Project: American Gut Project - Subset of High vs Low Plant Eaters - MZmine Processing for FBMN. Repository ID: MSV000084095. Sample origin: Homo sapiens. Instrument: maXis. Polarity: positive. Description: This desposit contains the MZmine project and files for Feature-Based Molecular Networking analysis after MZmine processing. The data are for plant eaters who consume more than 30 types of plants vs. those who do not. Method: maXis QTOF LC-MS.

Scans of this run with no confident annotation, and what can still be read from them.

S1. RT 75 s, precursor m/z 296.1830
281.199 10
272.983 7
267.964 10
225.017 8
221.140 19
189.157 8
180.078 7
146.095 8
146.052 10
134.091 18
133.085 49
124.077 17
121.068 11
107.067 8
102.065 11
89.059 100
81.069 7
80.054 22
By mass alone: 89.059 C4H9O2+, 81.069 C6H9+.

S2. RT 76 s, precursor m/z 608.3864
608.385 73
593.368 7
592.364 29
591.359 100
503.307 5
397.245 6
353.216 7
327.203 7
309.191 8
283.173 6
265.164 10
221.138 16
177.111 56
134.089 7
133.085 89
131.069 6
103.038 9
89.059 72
[M+NH4]+ of C26H54O14, probably HO-PEG13-OH, OCCOCCOCCOCCOCCOCCOCCOCCOCCOCCOCCOCCOCCO. Class: Organooxygen compounds. (p = 0.86).
Peaks: m/z 89.059 C4H9O2+ from *CCOCCO; m/z 103.038 C4H7O3+; m/z 131.069 C6H11O3+; m/z 133.085 C6H13O3+ from *CCOCCOCCO; m/z 177.111 C8H17O4+ from *CCOCCOCCOCCO; m/z 221.138 C10H21O5+ from *CCOCCOCCOCCOCCO; m/z 265.164 C12H25O6+ from *CCOCCOCCOCCOCCOCCO; m/z 283.173 C12H27O7+ from *OCCOCCOCCOCCOCCOCCO; m/z 309.191 C14H29O7+ from *CCOCCOCCOCCOCCOCCOCCO; m/z 503.307 C22H47O12+ from *OCCOCCOCCOCCOCCOCCOCCOCCOCCOCCOCCO; m/z 591.359 C26H55O14+; m/z 608.385 precursor
Possible structures for C26H54O14 [M+NH4]+ (probability): 0.86 HO-PEG13-OH, OCCOCCOCCOCCOCCOCCOCCOCCOCCOCCOCCOCCOCCO; 0.14 other

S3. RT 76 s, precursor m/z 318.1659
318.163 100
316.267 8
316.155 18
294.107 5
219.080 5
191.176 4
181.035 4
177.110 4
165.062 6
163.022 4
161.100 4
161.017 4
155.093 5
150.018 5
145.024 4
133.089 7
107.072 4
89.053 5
Not annotated.

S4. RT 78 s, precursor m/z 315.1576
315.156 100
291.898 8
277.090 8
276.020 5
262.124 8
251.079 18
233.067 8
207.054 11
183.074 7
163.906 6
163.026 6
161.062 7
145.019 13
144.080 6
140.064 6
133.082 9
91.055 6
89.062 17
By mass alone: 144.080 C10H10N+, 91.055 C7H7+.

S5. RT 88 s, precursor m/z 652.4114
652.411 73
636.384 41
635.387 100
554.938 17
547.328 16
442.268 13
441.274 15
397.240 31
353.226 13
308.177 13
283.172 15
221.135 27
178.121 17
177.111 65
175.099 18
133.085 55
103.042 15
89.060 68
Composition C28H62NO15+; not identified further.

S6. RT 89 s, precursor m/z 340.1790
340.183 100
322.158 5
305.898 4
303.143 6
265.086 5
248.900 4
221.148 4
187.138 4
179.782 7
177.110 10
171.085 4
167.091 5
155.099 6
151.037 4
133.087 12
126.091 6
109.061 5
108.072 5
Unassigned.

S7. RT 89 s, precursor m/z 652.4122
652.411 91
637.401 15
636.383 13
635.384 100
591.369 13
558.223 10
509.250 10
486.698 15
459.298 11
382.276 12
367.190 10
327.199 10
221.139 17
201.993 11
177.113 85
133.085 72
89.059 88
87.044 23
[M+NH4]+ of C28H58O15, probably HO-PEG14-OH, OCCOCCOCCOCCOCCOCCOCCOCCOCCOCCOCCOCCOCCOCCO. Class: Organooxygen compounds. (p = 0.83).
Peaks: m/z 87.044 C4H7O2+; m/z 89.059 C4H9O2+ from *CCOCCO; m/z 133.085 C6H13O3+ from *CCOCCOCCO; m/z 177.113 C8H17O4+ from *CCOCCOCCOCCO; m/z 221.139 C10H21O5+ from *CCOCCOCCOCCOCCO; m/z 327.199 C14H31O8+ from *OCCOCCOCCOCCOCCOCCOCCO; m/z 635.384 C28H59O15+; m/z 652.411 precursor
Possible structures for C28H58O15 [M+NH4]+ (probability): 0.83 HO-PEG14-OH, OCCOCCOCCOCCOCCOCCOCCOCCOCCOCCOCCOCCOCCOCCO; 0.17 other

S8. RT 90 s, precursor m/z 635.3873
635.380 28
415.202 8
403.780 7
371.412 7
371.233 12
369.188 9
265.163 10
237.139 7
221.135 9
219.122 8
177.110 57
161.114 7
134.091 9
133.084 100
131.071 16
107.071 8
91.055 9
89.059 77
Composition C28H59O15+; not identified further. This scan alone may not settle the call. Some main peaks are unassigned, so the spectrum may be mixed.

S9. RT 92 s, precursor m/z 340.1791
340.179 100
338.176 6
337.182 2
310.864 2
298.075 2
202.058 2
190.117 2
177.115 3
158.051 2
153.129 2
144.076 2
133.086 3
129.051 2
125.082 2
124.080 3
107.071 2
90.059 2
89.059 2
By mass alone: 133.086 C6H13O3+, 89.059 C4H9O2+.

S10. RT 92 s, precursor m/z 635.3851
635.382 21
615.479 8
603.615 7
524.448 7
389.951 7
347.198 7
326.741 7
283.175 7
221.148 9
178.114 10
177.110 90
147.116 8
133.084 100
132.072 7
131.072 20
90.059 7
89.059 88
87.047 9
Composition C28H59O15+; not identified further. This scan alone may not settle the call. Some main peaks are unassigned, so the spectrum may be mixed.

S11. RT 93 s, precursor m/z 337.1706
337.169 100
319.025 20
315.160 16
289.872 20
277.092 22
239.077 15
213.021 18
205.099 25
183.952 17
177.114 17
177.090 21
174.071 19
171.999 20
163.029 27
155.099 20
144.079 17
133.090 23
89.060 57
By mass alone: 89.060 C4H9O2+.

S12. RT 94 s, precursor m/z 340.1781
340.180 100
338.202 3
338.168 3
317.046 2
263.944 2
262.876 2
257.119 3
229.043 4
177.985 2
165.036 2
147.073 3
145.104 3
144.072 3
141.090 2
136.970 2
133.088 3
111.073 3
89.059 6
By mass alone: 89.059 C4H9O2+.

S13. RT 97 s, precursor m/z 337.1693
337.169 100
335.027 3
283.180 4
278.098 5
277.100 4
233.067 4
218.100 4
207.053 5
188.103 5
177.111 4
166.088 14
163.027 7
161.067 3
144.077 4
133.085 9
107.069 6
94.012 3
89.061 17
By mass alone: 107.069 C4H11O3+.

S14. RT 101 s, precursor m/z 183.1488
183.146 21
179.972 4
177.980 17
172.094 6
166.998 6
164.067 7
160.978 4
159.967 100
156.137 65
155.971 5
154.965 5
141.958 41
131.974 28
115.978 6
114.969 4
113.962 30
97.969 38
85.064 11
Likely formula C10H18N2O ([M+H]+, ion C10H19N2O+). Some main peaks are unassigned, so the spectrum may be mixed.

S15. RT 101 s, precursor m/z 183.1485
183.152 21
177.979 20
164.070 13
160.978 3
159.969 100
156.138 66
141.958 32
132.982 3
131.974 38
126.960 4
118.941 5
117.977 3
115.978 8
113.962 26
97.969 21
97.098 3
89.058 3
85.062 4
Likely formula C10H18N2O ([M+H]+, ion C10H19N2O+). Some main peaks are unassigned, so the spectrum may be mixed.
